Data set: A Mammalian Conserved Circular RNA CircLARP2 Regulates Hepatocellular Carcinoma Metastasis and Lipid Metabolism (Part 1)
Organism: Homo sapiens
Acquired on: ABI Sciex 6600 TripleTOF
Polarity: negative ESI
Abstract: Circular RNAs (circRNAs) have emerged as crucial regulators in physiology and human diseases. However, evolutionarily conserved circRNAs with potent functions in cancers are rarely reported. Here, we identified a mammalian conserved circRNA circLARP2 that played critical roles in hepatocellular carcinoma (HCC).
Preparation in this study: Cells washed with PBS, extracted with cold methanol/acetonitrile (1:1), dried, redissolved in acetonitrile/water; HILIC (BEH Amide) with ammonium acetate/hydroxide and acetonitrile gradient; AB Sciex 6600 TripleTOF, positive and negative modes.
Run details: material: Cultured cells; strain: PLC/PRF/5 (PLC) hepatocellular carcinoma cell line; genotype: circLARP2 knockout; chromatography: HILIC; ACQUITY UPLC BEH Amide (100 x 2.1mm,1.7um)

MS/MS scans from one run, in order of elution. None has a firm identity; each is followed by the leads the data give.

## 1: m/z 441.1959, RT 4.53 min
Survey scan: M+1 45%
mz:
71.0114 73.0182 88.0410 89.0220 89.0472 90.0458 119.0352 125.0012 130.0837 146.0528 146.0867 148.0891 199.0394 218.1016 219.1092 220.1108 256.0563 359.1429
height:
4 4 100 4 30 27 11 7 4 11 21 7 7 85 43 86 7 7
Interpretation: Small ions: 88.0410 C3H6NO2-. Candidate ion formulas, none certain: C23H29N4O3S- (score 0.09, explains 93%).

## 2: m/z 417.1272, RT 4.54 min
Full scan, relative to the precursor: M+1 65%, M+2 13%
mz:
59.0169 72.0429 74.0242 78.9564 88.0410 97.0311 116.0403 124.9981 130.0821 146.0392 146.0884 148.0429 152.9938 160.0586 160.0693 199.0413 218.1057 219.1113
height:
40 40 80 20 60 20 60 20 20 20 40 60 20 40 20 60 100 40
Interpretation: Small ions: 88.0410 C3H6NO2-, 74.0242 C2H4NO2-. Commonly read as 74.0242 (glycinate), though other structures fit.

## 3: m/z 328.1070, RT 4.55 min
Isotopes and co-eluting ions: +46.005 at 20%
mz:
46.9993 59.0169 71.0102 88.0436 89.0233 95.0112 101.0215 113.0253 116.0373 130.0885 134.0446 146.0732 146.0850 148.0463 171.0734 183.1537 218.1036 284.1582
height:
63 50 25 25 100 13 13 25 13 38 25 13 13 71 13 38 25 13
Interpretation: Small ions: 113.0253 C5H5O3-, 89.0233 C3H5O3-. Commonly read as 113.0253 (hexuronic acid or hexose fragment), 89.0233 (lactate), though other structures fit.

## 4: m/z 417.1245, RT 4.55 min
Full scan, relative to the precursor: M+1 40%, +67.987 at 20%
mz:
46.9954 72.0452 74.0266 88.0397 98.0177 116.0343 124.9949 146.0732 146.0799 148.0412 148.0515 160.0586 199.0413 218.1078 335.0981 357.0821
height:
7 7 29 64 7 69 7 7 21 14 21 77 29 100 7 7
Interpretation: Small ions: 116.0343 C4H6NO3-, 88.0397 C3H6NO2-, 72.0452 C3H6NO-. Candidate ion formulas, none certain: C19H21N4O5S- (score 0.11, explains 90%).

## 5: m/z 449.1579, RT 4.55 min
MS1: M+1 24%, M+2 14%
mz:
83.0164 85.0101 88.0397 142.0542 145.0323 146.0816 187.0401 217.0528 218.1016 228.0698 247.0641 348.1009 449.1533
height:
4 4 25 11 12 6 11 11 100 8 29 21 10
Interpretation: Small ions: 146.0816 C6H12NO3-, 88.0397 C3H6NO2-. Candidate ion formulas, none certain: C18H29N2O9S- (score 0.23, explains 94%).

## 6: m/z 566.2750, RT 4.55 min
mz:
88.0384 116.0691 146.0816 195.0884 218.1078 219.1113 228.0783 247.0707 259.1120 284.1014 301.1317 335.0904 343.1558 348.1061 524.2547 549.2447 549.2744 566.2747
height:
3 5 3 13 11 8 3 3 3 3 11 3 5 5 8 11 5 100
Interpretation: Neutral losses: NH3 to 549.2447. Small ions: 146.0816 C6H12NO3-.

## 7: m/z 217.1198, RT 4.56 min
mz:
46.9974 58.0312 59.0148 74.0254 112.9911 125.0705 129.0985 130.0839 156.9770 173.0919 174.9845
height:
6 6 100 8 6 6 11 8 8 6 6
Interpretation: Ion C9H17N2O4-, likely [M-H]- of C9H18N2O4; structure open. Confidence 0.85. The spectrum may be mixed.
Peak formulas, by exact mass: m/z 59.0148 C2H3O2-; m/z 74.0254 C2H4NO2-; m/z 125.0705 C6H9N2O- loss of C3H8O3; m/z 173.0919 C7H13N2O3- loss of C2H4O

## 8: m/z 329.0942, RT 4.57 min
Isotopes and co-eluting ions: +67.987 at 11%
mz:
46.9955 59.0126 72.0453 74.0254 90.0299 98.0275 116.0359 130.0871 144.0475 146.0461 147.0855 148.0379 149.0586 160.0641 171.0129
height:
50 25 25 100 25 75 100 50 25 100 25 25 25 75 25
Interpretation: Small ions: 74.0254 C2H4NO2-, 72.0453 C3H6NO-, 59.0126 C2H3O2-. Commonly read as 74.0254 (glycinate), though other structures fit.

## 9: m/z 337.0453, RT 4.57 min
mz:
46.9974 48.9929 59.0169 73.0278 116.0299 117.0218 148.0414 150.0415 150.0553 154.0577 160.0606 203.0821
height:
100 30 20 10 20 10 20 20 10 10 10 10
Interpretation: Ion formula probably C10H14N2O9P-. A better scan would help confirm this. Some main peaks are unassigned, so the spectrum may be mixed.

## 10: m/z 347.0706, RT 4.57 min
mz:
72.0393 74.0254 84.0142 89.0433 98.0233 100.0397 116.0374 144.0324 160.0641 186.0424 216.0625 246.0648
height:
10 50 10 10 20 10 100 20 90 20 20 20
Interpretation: Candidate ion formulas, none certain: C16H15N2O5S- (score 0.58, explains 90%). The first would be C16H16N2O5S as [M-H]-. If C16H15N2O5S-: fragment formulas: 100.0397 C4H6NO2-, 98.0233 C4H4NO2-, 89.0433 C4H9S-, 74.0254 C2H4NO2-.

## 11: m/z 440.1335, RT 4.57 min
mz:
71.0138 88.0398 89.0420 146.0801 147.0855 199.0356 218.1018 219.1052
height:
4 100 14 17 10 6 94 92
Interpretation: Small ions: 88.0398 C3H6NO2-. Candidate ion formulas, none certain: C15H26N3O10S- (score 0.20, explains 91%). The spectrum may be mixed.

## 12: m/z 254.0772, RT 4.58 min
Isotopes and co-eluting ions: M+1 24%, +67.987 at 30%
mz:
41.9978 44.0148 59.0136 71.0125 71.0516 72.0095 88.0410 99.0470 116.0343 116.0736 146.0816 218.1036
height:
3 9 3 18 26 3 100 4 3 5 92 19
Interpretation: Likely pantothenic acid, CC(C)(CO)C(O)C(=O)NCCC(=O)O (C9H17NO5, [M+Cl]-). Class: Organooxygen compounds. Confidence 0.84.
Peak formulas, by exact mass: m/z 44.0148 CH2NO-; m/z 71.0125 C3H3O2-; m/z 88.0410 C3H6NO2-; m/z 146.0816 C6H12NO3-; m/z 218.1036 C9H16NO5- loss of HCl
Ranked candidates for C9H17NO5 [M+Cl]-: 0.84 pantothenic acid, CC(C)(CO)C(O)C(=O)NCCC(=O)O; 0.16 something else

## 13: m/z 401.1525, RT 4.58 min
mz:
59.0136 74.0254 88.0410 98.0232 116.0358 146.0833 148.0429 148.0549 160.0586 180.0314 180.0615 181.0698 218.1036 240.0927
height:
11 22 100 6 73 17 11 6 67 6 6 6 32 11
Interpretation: Small ions: 88.0410 C3H6NO2-, 74.0254 C2H4NO2-, 59.0136 C2H3O2-. Commonly read as 74.0254 (glycinate), though other structures fit.

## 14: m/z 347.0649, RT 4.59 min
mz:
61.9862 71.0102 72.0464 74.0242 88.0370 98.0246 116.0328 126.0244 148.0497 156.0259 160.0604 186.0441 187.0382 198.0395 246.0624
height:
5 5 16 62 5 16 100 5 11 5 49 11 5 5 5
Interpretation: Small ions: 98.0246 C4H4NO2-, 74.0242 C2H4NO2-, 72.0464 C3H6NO-. Commonly read as 74.0242 (glycinate), though other structures fit.

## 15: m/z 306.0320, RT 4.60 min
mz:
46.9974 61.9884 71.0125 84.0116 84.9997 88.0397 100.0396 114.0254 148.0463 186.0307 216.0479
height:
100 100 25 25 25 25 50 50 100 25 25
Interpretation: Small ions: 88.0397 C3H6NO2-, 71.0125 C3H3O2-.

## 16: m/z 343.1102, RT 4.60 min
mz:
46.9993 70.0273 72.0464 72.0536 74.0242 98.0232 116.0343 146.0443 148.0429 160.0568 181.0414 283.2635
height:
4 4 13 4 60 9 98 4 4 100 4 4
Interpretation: Small ions: 116.0343 C4H6NO3-, 74.0242 C2H4NO2-, 72.0464 C3H6NO-. Commonly read as 74.0242 (glycinate), though other structures fit.

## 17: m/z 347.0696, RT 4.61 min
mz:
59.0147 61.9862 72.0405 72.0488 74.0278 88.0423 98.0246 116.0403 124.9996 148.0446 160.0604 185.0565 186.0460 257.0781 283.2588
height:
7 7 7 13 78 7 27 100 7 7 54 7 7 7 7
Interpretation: Small ions: 98.0246 C4H4NO2-, 59.0147 C2H3O2-.

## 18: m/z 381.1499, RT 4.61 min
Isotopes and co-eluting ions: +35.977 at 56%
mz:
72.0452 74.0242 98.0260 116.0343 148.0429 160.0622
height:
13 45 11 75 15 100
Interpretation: Small ions: 116.0343 C4H6NO3-, 74.0242 C2H4NO2-, 72.0452 C3H6NO-. Commonly read as 74.0242 (glycinate), though other structures fit.

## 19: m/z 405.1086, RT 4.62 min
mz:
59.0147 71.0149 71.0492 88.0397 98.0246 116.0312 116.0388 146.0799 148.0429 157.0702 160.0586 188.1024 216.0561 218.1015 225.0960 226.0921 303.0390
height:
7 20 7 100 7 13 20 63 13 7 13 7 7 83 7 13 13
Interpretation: Small ions: 98.0246 C4H4NO2-, 88.0397 C3H6NO2-, 71.0149 C3H3O2-, 59.0147 C2H3O2-. Candidate ion formulas, none certain: C14H21N4O8S- (score 0.09, explains 95%).

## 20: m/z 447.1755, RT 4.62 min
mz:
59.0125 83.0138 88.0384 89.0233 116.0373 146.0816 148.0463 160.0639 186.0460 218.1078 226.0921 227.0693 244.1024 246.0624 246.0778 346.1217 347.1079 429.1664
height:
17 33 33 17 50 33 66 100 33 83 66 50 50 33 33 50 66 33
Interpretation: Neutral losses: H2O to 429.1664. Small ions: 146.0816 C6H12NO3-, 89.0233 C3H5O3-, 83.0138 C4H3O2-, 59.0125 C2H3O2-. Commonly read as 89.0233 (lactate), though other structures fit.

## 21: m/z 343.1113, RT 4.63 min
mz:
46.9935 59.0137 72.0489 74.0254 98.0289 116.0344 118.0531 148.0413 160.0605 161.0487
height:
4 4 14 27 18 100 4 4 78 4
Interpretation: Small ions: 116.0344 C4H6NO3-, 74.0254 C2H4NO2-. Commonly read as 74.0254 (glycinate), though other structures fit.

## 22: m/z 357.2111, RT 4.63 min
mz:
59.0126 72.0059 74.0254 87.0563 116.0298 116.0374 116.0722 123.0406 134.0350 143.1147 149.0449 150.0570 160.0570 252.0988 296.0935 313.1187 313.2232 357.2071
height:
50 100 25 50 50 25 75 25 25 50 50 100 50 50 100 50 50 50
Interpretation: Small ions: 116.0722 C5H10NO2-, 87.0563 C3H7N2O-, 74.0254 C2H4NO2-, 59.0126 C2H3O2-. Commonly read as 74.0254 (glycinate), though other structures fit. The spectrum may be mixed.

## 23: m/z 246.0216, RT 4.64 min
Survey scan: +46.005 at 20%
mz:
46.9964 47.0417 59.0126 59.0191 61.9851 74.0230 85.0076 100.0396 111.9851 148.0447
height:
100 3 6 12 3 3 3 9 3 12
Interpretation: Neutral losses: H3PO4 to 148.0447. Small ions: 59.0126 C2H3O2-. Candidate ion formulas, none certain: C12H8NO3S- (score 0.42, explains 61%).

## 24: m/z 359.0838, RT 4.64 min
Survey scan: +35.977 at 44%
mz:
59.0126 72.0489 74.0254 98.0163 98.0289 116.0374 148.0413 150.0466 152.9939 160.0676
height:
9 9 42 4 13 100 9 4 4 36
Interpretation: Small ions: 74.0254 C2H4NO2-, 59.0126 C2H3O2-. Commonly read as 74.0254 (glycinate), though other structures fit.

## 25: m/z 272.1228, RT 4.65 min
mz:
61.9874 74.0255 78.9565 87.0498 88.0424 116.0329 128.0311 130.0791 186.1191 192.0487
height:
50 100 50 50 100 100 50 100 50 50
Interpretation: Composition C11H18N3O5-; not identified further. A better scan would help confirm this. Some main peaks are unassigned, so the spectrum may be mixed.
